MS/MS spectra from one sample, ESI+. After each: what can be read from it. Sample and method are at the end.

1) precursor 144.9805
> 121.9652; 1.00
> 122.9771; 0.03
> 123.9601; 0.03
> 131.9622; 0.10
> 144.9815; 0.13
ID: Reads as inorganic or metal-containing ion. Confidence 0.80. RT = 620 s

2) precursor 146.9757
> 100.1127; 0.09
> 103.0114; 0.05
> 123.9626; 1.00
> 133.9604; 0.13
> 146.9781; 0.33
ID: Reads as inorganic or metal-containing ion. This scan alone may not settle the call. Confidence 0.50. RT = 611 s

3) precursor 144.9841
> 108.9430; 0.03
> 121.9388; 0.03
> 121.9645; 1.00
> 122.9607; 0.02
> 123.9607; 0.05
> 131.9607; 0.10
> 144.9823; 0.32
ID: Reads as inorganic or metal-containing ion. Confidence 0.80. RT = 617 s

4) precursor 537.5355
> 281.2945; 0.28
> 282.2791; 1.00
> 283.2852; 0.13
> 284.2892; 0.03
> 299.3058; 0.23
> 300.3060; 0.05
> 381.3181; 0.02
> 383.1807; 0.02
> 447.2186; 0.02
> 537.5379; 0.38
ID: Tentatively N-[2-(hexadecanoylamino)ethyl]hexadecanamide, CCCCCCCCCCCCCCCC(=O)NCCNC(=O)CCCCCCCCCCCCCCC or a related isomer (C34H68N2O2, [M+H]+). Class: Fatty Acyls. Confidence 0.67. RT = 623 s.
Candidates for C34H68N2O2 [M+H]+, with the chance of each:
  N-[2-(hexadecanoylamino)ethyl]hexadecanamide, CCCCCCCCCCCCCCCC(=O)NCCNC(=O)CCCCCCCCCCCCCCC: 0.67
  none of these: 0.33
Annotated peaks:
  m/z 281.2945 C18H37N2+
  m/z 282.2791 C18H36NO+
  m/z 299.3058 C18H39N2O+
  m/z 537.5379 C34H69N2O2+ precursor

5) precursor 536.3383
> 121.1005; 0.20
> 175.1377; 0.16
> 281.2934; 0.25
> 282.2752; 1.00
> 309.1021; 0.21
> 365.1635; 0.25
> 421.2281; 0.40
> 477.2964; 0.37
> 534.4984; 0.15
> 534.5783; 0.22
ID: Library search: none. No formula scored well. Fragments with one fitting formula: 121.1005 C9H13+. RT = 534 s

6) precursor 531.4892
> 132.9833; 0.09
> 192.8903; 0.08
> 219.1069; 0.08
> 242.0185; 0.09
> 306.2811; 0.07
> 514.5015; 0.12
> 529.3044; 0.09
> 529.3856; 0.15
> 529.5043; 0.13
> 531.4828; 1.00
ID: Ion formula probably C32H64N2NaO2+. Another ion of the same compound would help confirm this. RT = 579 s

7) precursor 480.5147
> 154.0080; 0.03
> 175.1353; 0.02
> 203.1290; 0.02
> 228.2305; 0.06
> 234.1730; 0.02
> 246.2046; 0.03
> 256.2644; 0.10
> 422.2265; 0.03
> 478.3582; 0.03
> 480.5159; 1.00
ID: Ion formula probably C32H66NO+. This scan alone may not settle the call. RT = 562 s

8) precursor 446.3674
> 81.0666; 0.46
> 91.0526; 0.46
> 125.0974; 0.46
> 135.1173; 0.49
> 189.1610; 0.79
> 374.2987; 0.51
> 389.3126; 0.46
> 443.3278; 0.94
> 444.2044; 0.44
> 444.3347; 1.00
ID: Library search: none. No formula scored well. Fragments with one fitting formula: 135.1173 C10H15+. RT = 537 s

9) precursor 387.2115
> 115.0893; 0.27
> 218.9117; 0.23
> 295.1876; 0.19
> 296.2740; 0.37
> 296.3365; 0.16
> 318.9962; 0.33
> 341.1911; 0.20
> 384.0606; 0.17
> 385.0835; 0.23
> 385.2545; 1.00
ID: Ion formula probably C22H31N2O2S+. This scan alone may not settle the call. RT = 619 s

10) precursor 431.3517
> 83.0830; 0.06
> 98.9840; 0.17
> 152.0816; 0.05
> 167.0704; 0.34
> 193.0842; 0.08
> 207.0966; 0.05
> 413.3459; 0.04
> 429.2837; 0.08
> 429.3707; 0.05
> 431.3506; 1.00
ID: The ion is C28H47O3+. RT = 550 s

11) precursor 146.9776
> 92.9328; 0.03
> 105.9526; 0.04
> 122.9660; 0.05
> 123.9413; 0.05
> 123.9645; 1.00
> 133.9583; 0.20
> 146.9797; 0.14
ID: Reads as inorganic or metal-containing ion. Confidence 0.80. RT = 605 s

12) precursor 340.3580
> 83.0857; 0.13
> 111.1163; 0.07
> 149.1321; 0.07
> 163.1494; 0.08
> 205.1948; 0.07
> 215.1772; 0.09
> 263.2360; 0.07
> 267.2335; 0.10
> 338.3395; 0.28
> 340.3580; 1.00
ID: Ion formula probably C22H46NO+. This scan alone may not settle the call. RT = 532 s

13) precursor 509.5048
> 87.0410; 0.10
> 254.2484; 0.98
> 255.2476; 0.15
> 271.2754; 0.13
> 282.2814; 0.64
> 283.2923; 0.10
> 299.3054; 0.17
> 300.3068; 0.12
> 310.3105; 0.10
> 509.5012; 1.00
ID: Ion formula probably C32H65N2O2+. This scan alone may not settle the call. Confidence 0.80. RT = 580 s.
Annotated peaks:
  m/z 254.2484 C16H32NO+
  m/z 271.2754 C16H35N2O+
  m/z 299.3054 C18H39N2O+
  m/z 310.3105 C20H40NO+
  m/z 509.5012 C32H65N2O2+ precursor

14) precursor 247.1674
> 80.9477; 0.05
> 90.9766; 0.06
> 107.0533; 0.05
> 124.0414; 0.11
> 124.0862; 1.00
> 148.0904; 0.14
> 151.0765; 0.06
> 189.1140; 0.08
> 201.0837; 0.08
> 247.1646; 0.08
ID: Ion formula probably C12H19N6+. This scan alone may not settle the call. Confidence 0.86. RT = 571 s.
Annotated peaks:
  m/z 124.0862 C6H10N3+
  m/z 189.1140 C10H13N4+ (C2H6N2 lost)
  m/z 247.1646 C12H19N6+ precursor

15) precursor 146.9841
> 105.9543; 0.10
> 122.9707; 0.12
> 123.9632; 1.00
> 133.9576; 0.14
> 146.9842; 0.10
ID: Reads as inorganic or metal-containing ion. Confidence 0.80. RT = 624 s

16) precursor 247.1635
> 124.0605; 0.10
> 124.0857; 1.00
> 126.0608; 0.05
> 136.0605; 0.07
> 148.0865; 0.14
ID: Ion formula probably C11H23N2O4+. This scan alone may not settle the call. RT = 572 s

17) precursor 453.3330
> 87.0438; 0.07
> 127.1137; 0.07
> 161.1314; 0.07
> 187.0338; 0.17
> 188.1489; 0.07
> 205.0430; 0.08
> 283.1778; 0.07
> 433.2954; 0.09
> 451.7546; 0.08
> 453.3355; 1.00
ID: Ion formula probably C30H45O3+. This scan alone may not settle the call. RT = 546 s

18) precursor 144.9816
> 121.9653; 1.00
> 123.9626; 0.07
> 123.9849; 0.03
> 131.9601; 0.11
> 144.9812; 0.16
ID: Reads as inorganic or metal-containing ion. Confidence 0.80. RT = 591 s

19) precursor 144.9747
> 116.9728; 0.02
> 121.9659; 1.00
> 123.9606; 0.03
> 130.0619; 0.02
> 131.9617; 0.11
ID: Reads as inorganic or metal-containing ion. Confidence 0.80. RT = 625 s

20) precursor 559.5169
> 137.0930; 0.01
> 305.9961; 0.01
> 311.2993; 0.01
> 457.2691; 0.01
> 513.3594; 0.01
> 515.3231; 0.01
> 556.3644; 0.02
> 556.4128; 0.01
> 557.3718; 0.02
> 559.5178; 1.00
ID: Ion formula probably C34H68N2NaO2+. Another ion of the same compound would help confirm this. RT = 624 s

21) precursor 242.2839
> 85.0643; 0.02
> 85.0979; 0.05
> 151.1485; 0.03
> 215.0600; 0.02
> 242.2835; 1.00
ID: Ion formula probably C16H36N+. RT = 559 s

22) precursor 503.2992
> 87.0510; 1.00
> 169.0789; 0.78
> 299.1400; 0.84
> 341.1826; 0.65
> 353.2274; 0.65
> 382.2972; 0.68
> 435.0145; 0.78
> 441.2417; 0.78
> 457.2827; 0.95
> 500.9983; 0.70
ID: Ion formula probably C27H44NaO7+. This scan alone may not settle the call. RT = 613 s

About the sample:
Acquired on: maXis
Study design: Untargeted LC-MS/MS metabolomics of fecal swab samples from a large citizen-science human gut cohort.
Run type: blank
Dataset: AmericanGut3K dataset
